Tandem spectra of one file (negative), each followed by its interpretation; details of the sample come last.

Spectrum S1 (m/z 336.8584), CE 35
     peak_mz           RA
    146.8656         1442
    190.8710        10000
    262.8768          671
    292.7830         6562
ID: Likely inorganic or metal-containing ion. RT = 5.1 min

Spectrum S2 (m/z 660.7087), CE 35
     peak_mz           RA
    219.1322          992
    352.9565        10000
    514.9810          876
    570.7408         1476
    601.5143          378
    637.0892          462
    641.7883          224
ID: Likely inorganic or metal-containing ion. RT = 5.3 min

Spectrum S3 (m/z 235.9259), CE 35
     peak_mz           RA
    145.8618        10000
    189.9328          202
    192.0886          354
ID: Likely inorganic or metal-containing ion. A better scan would help confirm this. RT = 5.6 min

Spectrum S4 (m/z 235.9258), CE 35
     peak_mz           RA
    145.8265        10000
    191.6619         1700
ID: Likely inorganic or metal-containing ion. A better scan would help confirm this. The spectrum may be mixed. RT = 5.7 min

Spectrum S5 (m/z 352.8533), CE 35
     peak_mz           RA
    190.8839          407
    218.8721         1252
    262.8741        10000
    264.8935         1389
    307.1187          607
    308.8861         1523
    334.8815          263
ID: Likely inorganic or metal-containing ion. A better scan would help confirm this. RT = 5.8 min

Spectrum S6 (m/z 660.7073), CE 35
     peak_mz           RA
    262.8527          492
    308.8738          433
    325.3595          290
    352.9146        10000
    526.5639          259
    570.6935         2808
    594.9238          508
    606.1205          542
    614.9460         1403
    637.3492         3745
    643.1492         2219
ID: Likely inorganic or metal-containing ion. RT = 5.8 min

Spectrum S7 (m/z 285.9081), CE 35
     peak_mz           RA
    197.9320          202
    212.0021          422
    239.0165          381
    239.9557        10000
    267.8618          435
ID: Likely inorganic or metal-containing ion. RT = 6.1 min

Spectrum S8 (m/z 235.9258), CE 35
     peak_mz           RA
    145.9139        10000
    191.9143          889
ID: Likely inorganic or metal-containing ion. RT = 6.4 min

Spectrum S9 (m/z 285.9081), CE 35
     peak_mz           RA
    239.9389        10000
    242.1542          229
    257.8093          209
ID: Likely inorganic or metal-containing ion. RT = 6.7 min

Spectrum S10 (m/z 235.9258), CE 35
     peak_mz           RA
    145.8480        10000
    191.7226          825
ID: Likely inorganic or metal-containing ion. A better scan would help confirm this. RT = 6.7 min

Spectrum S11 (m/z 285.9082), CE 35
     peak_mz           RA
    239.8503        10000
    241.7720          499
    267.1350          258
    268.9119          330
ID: Likely inorganic or metal-containing ion. RT = 7.1 min

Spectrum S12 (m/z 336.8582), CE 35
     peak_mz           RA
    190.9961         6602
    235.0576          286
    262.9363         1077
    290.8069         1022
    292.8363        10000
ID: Likely inorganic or metal-containing ion. A better scan would help confirm this. RT = 7.3 min

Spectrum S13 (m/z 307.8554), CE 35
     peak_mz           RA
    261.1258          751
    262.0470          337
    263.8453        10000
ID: Likely inorganic or metal-containing ion. RT = 7.3 min

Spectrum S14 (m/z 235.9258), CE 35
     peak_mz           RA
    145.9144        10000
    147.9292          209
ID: Likely inorganic or metal-containing ion. A better scan would help confirm this. The spectrum may be mixed. RT = 7.6 min

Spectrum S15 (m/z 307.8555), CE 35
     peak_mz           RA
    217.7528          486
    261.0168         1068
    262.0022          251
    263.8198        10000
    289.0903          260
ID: Likely inorganic or metal-containing ion. RT = 7.9 min

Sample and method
Listed for the study as a whole: Petroselinum crispum, blank sample
Acquired on: LTQ-FT (Thermo Fisher Scientific)
Sample metadata: treatment: cultivation shelf grown; cultivar: Paramount; tissue: shoot; organism: Petroselinum crispum
Study: LC-MS analysis of parsley
